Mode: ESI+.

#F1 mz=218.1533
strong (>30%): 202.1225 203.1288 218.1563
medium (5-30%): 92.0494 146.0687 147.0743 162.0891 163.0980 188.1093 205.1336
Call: Best ion formula, uncertain: C14H20NO+. Estimated probability 0.89. Eluted at 434 s.
Fragment ions: 92.0494 C6H6N+; 202.1225 C13H16NO+ loss of CH4; 218.1563 C14H20NO+ precursor

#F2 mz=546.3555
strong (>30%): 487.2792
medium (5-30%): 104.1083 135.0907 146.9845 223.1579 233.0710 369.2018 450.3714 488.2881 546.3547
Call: C26H54NNaO7P+; most likely C26H54NO7P as [M+Na]+. No structure assigned. This scan alone may not settle the call. Estimated probability 0.70. Eluted at 450 s.
Fragment ions: 146.9845 C4H4O4P+; 369.2018 C16H34O7P+; 450.3714 C24H53NO4P+ loss of C2HNaO3; 487.2792 C23H45NaO7P+ loss of C3H9N; 546.3547 C26H54NNaO7P+ precursor

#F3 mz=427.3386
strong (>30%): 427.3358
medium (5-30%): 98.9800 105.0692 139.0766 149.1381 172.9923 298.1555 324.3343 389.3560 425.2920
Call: Low-mass fragments fit 105.0692 C8H9+. No confident formula. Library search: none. Eluted at 537 s.

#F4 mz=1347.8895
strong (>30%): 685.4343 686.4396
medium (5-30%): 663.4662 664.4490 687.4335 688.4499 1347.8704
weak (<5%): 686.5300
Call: Best ion formula, uncertain: C84H126NaO8P2+. This ion alone may not settle the call. Much of the strong signal is not assigned to this ion. Eluted at 603 s.

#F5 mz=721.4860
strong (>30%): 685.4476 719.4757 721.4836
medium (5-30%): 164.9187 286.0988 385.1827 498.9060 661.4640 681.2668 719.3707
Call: Mass differences fit C2H4O2 to 661.4640. No confident formula. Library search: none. Eluted at 651 s.

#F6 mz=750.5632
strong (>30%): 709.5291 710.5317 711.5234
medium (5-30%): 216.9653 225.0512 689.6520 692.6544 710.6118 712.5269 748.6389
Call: Best ion formula, uncertain: C40H81NO9P+. Eluted at 759 s.

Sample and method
Species: Mus musculus
Mass spectrometer: maXis
Study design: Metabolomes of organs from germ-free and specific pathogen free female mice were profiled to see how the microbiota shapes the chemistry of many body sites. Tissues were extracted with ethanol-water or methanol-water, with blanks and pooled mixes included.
Genotype: germ free
Extract: ethanol-water (9:1)
Method: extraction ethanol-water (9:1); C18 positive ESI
Sex: female
Health: healthy
Study: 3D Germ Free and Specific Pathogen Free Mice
